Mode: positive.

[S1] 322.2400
peaks = [(322.237, 1000, "C19H32NO3+ precursor"), (304.226, 70, "C19H30NO2+"), (299.061, 63), (95.085, 41, "C7H11+"), (107.086, 29, "C8H11+"), (57.070, 28, "C4H9+"), (240.099, 27), (81.070, 26, "C6H9+"), (151.063, 25, "C8H9NO2+•"), (169.046, 24), (83.085, 15, "C6H11+"), (184.073, 14), (109.101, 14, "C8H13+"), (67.054, 12, "C5H7+"), (69.045, 11), (79.054, 11, "C6H7+"), (93.070, 10, "C7H9+"), (97.101, 10, "C7H13+"), (121.101, 10, "C9H13+"), (71.086, 9, "C5H11+"), (119.086, 9, "C9H11+"), (161.132, 9, "C12H17+"), (164.071, 8, "C9H10NO2+"), (135.116, 8, "C10H15+"), (166.833, 8), (69.070, 8, "C5H9+"), (123.116, 7, "C9H15+"), (150.053, 7)]
Call: Ion formula probably C19H32NO3+. Eluted at 6.8 min.

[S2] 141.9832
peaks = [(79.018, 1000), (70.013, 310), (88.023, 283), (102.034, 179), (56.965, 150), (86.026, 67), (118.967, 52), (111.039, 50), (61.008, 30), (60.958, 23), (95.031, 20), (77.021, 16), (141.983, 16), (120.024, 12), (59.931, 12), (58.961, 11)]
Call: Low-mass fragments fit 79.018 C5H3O+. Eluted at 6.8 min.

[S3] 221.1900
peaks = [(221.190, 1000, "C15H25O+ precursor"), (156.969, 863), (95.085, 571, "C7H11+"), (138.959, 399), (81.070, 374, "C6H9+"), (109.101, 366, "C8H13+"), (203.180, 365, "C15H23+"), (179.986, 358), (139.924, 345), (119.085, 272, "C9H11+"), (67.055, 264, "C5H7+"), (97.991, 251), (56.965, 244), (113.963, 222), (161.133, 216, "C12H17+"), (147.117, 208, "C11H15+"), (69.070, 207, "C5H9+"), (133.101, 205, "C10H13+"), (123.117, 186, "C9H15+"), (109.065, 178, "C7H9O+"), (55.018, 167, "C3H3O+"), (93.070, 164, "C7H9+"), (121.101, 161, "C9H13+"), (105.070, 157, "C8H9+"), (116.002, 147), (139.963, 144), (57.070, 139, "C4H9+"), (107.085, 138, "C8H11+")]
Call: Likely formula C15H24O ([M+H]+, ion C15H25O+). Eluted at 6.8 min.

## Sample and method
Sample origin: Mus musculus
MS platform: Q Exactive
Study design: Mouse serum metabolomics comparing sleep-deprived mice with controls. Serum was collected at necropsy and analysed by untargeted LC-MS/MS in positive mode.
Material: serum
Extract: methanol-water (4:1)
Health: healthy
Strain: C57BL/6N
Treatment: control (no sleep deprivation)
Method: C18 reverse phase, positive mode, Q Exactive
Data set: ONR Primary - plasma
Repository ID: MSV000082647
